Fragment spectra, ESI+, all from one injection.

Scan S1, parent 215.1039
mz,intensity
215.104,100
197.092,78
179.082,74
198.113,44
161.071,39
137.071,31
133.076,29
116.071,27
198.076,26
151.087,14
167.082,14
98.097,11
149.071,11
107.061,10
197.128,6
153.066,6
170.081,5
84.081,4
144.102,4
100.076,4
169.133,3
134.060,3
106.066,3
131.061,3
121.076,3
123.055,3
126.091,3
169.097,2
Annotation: Likely formula C9H14N2O4 ([M+H]+, ion C9H15N2O4+). It comes off at 0.5 min.
Peak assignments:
84.081 = C5H10N+
98.097 = C6H12N+
100.076 = C5H10NO+
107.061 = C6H7N2+
116.071 = C5H10NO2+
133.076 = C8H9N2+
137.071 = C7H9N2O+
144.102 = C7H14NO2+
149.071 = C8H9N2O+
151.087 = C8H11N2O+
153.066 = C7H9N2O2+
161.071 = C9H9N2O+
167.082 = C8H11N2O2+
170.081 = C8H12NO3+
179.082 = C9H11N2O2+
197.092 = C9H13N2O3+
198.076 = C9H12NO4+
215.104 = C9H15N2O4+ precursor
Chance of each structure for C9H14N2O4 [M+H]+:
NC(=O)CCC(=O)N1CCCC1C(=O)O (in silico): 0.14
4-oxo-4-[(2-oxopiperidin-3-yl)amino]butanoic acid, O=C(O)CCC(=O)NC1CCCNC1=O: 0.04
not listed: 0.82

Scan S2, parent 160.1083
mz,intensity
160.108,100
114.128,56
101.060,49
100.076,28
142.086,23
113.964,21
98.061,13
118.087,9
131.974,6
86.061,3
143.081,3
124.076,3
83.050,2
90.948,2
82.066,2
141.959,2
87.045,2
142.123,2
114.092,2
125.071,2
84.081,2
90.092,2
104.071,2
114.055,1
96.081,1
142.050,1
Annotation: Tentative composition C6H14N3O2+. It comes off at 0.5 min.

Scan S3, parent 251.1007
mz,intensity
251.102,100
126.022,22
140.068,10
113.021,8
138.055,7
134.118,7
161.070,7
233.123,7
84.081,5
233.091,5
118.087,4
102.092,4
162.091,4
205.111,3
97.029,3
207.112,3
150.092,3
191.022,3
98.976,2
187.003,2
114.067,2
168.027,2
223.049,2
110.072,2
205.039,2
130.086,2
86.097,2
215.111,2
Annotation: Tentative composition C10H16N2NaO4+. It comes off at 0.3 min.
Peak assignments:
84.081 = C5H10N+
86.097 = C5H12N+
97.029 = C5H5O2+
102.092 = C5H12NO+
113.021 = C3H6NaO3+
118.087 = C5H12NO2+
130.086 = C6H12NO2+
138.055 = C7H8NO2+
140.068 = C5H11NNaO2+
150.092 = C9H12NO+
161.070 = C7H10N2NaO+
162.091 = C10H12NO+
168.027 = C5H7NNaO4+
251.102 = C10H16N2NaO4+ precursor

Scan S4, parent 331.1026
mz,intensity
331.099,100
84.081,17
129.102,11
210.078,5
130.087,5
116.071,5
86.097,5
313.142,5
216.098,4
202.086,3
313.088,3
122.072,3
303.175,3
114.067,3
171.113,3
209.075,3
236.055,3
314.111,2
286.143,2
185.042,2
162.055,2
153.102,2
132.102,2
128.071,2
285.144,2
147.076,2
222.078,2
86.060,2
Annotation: Small ions: 147.076 C5H11N2O3+, 130.087 C6H12NO2+, 129.102 C6H13N2O+, 122.072 C6H8N3+, 116.071 C5H10NO2+, 86.097 C5H12N+, 86.060 C4H8NO+, 84.081 C5H10N+. It comes off at 0.5 min.

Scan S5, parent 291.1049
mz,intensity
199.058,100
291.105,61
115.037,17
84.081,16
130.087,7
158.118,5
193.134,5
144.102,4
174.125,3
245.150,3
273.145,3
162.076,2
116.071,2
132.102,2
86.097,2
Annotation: Small ions: 130.087 C6H12NO2+, 84.081 C5H10N+. It comes off at 0.5 min.

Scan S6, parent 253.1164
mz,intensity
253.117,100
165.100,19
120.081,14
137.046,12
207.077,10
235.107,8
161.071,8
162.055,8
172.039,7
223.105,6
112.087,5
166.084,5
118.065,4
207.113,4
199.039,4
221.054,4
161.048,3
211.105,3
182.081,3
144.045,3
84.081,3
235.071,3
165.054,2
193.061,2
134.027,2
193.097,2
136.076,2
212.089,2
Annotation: Tentatively N,N'-Diacetyl-lysine, CC(=O)NCCCCC(NC(C)=O)C(=O)O (C10H18N2O4, [M+Na]+). Class: Carboxylic acids and derivatives. A better scan would help confirm this. It comes off at 0.7 min.
Peak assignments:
84.081 = C5H10N+
118.065 = C8H8N+
120.081 = C8H10N+
136.076 = C8H10NO+
144.045 = C9H6NO+
161.071 = C9H9N2O+
162.055 = C9H8NO2+
165.054 = C9H9O3+
165.100 = C7H14N2NaO+
166.084 = C7H13NNaO2+
182.081 = C9H12NO3+
193.097 = C10H13N2O2+
211.105 = C8H16N2NaO3+
212.089 = C8H15NNaO4+
223.105 = C9H16N2NaO3+
253.117 = C10H18N2NaO4+ precursor
Chance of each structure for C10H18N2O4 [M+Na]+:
N,N'-Diacetyl-lysine, CC(=O)NCCCCC(NC(C)=O)C(=O)O: 0.59
not listed: 0.41

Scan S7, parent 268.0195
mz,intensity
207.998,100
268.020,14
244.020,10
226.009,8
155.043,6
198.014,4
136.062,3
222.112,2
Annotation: Mass differences fit C2H4O2 to 207.998. Formula candidates: C9H6N3O7+ 0.73. If right, neutral C9H5N3O7, [M+H]+. It comes off at 0.8 min.

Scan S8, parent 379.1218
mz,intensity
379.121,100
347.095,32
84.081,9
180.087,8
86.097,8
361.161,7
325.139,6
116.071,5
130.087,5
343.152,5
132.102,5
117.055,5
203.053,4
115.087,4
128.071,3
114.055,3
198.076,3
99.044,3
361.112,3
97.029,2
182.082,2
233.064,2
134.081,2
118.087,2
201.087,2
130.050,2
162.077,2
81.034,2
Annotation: Small ions: 134.081 C5H12NO3+, 130.087 C6H12NO2+, 130.050 C5H8NO3+, 128.071 C6H10NO2+, 118.087 C5H12NO2+, 117.055 C5H9O3+, 116.071 C5H10NO2+, 115.087 C5H11N2O+, 114.055 C5H8NO2+, 99.044 C5H7O2+, 97.029 C5H5O2+, 86.097 C5H12N+, 84.081 C5H10N+, 81.034 C5H5O+. It comes off at 0.4 min.

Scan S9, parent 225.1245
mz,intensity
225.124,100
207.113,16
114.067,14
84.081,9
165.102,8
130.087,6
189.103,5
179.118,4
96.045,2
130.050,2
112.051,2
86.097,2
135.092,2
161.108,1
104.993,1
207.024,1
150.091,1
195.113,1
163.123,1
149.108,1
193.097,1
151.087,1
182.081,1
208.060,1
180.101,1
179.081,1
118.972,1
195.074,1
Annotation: Likely formula C11H16N2O3 ([M+H]+, ion C11H17N2O3+). It comes off at 0.3 min.
Peak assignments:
84.081 = C5H10N+
86.097 = C5H12N+
96.045 = C5H6NO+
130.050 = C5H8NO3+
130.087 = C6H12NO2+
135.092 = C8H11N2+
149.108 = C9H13N2+
150.091 = C9H12NO+
161.108 = C10H13N2+
163.123 = C10H15N2+
165.102 = C9H13N2O+
179.118 = C10H15N2O+
189.103 = C11H13N2O+
195.113 = C10H15N2O2+
207.113 = C11H15N2O2+
225.124 = C11H17N2O3+ precursor

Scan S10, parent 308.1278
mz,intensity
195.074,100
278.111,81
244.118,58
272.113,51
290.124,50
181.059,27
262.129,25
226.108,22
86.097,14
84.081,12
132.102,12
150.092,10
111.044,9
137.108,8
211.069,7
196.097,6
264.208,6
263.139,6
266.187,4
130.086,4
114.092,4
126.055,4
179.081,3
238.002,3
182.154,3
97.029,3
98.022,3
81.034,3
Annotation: Small ions: 150.092 C9H12NO+, 137.108 C8H13N2+, 132.102 C6H14NO2+, 111.044 C6H7O2+, 86.097 C5H12N+, 84.081 C5H10N+. It comes off at 0.5 min.

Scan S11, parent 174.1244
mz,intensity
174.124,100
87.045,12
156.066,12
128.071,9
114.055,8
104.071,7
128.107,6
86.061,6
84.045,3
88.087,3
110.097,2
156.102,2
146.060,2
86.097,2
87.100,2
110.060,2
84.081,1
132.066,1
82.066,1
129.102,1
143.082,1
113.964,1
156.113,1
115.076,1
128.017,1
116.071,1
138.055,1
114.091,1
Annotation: Tentative composition C7H16N3O2+. It comes off at 0.4 min.
Peak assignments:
82.066 = C5H8N+
84.045 = C4H6NO+
84.081 = C5H10N+
86.061 = C4H8NO+
86.097 = C5H12N+
87.045 = C4H7O2+
88.087 = C3H10N3+
104.071 = C4H10NO2+
110.060 = C6H8NO+
114.055 = C5H8NO2+
114.091 = C6H12NO+
115.076 = C6H11O2+
116.071 = C5H10NO2+
128.071 = C6H10NO2+
129.102 = C6H13N2O+
143.082 = C6H11N2O2+
156.113 = C7H14N3O+
174.124 = C7H16N3O2+ precursor
Chance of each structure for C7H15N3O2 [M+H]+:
CN=C(NC)NCCCC(=O)O (in silico): 0.17
not listed: 0.83

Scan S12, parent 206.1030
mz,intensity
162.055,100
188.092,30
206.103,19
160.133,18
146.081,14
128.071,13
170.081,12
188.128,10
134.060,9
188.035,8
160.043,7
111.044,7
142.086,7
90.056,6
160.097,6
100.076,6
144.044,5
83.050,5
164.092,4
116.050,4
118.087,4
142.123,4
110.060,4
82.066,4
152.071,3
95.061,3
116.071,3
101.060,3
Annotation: Likely formula C8H15NO5 ([M+H]+, ion C8H16NO5+). Much of the strong signal is not assigned to this ion. It comes off at 0.4 min.

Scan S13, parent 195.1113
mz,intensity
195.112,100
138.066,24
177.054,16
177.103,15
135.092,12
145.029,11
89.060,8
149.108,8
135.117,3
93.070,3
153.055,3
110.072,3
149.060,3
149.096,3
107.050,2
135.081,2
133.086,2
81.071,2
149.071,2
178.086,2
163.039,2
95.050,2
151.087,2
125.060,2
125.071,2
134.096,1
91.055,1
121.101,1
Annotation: Small ions: 149.108 C9H13N2+, 138.066 C6H8N3O+, 135.092 C8H11N2+, 135.081 C9H11O+, 134.096 C9H12N+, 133.086 C6H13O3+, 125.060 C7H9O2+, 121.101 C9H13+, 107.050 C7H7O+, 89.060 C4H9O2+, 81.071 C6H9+. It comes off at 0.8 min.

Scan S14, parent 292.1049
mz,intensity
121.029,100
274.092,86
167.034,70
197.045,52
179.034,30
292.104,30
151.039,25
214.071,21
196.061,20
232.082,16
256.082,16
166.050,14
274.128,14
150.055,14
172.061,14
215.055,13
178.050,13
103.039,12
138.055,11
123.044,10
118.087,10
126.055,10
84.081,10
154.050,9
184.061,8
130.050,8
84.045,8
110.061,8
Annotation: Likely formula C11H17NO8 ([M+H]+, ion C11H18NO8+). It comes off at 0.4 min.
Peak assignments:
84.045 = C4H6NO+
84.081 = C5H10N+
103.039 = C4H7O3+
110.061 = C6H8NO+
118.087 = C5H12NO2+
121.029 = C7H5O2+
123.044 = C7H7O2+
126.055 = C6H8NO2+
130.050 = C5H8NO3+
138.055 = C7H8NO2+
150.055 = C8H8NO2+
151.039 = C8H7O3+
154.050 = C7H8NO3+
166.050 = C8H8NO3+
167.034 = C8H7O4+
172.061 = C7H10NO4+
178.050 = C9H8NO3+
179.034 = C9H7O4+
184.061 = C8H10NO4+
196.061 = C9H10NO4+
197.045 = C9H9O5+
214.071 = C9H12NO5+
215.055 = C9H11O6+
232.082 = C9H14NO6+
256.082 = C11H14NO6+
274.092 = C11H16NO7+
292.104 = C11H18NO8+ precursor
Chance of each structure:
N-acetylneuraminate, CC(=O)NC1C(O)CC(O)(C(=O)O)OC1C(O)C(O)CO as [M+H-H2O]+: 0.11
5-N-Acetyl-2-deoxy-2,3-didehydro-neuraminic acid, CC(=O)NC1C(O)C=C(C(=O)O)OC1C(O)C(O)CO as [M+H]+: 0.06
Aceneuramic acid, CC(=O)NC(C(O)CC(=O)C(=O)O)C(O)C(O)C(O)CO as [M+H-H2O]+: 0.04
CC(=O)NC1C2CC(O)(OC1C(O)C(O)CO)C(=O)O2 as [M+H]+: 0.03
CC(=O)NC1C(O)CC2(O)OC1C(C(O)CO)OC2=O as [M+H]+: 0.03
not listed: 0.73

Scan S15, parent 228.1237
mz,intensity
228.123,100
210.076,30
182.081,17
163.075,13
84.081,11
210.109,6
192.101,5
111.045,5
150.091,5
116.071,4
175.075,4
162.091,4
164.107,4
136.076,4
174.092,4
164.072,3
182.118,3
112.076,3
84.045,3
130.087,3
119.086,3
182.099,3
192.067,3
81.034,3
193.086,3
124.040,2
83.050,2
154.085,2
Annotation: Ion formula C11H18NO4+; adduct and structure open. It comes off at 0.7 min.
Peak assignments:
81.034 = C5H5O+
83.050 = C5H7O+
84.045 = C4H6NO+
84.081 = C5H10N+
111.045 = C6H7O2+
112.076 = C6H10NO+
116.071 = C5H10NO2+
119.086 = C9H11+
124.040 = C6H6NO2+
130.087 = C6H12NO2+
136.076 = C8H10NO+
150.091 = C9H12NO+
162.091 = C10H12NO+
163.075 = C10H11O2+
164.072 = C9H10NO2+
164.107 = C10H14NO+
174.092 = C11H12NO+
175.075 = C11H11O2+
182.081 = C9H12NO3+
182.118 = C10H16NO2+
192.101 = C11H14NO2+
193.086 = C11H13O3+
228.123 = C11H18NO4+ precursor

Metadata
Organism: Mus musculus
MS platform: Q Exactive
Study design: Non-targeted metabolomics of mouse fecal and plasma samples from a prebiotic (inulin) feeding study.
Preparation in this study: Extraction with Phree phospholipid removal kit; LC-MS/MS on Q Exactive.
Extract: Phree phospholipid removal kit
Treatment: inulin prebiotic
Material: feces
Project: Plasma and Fecal Samples
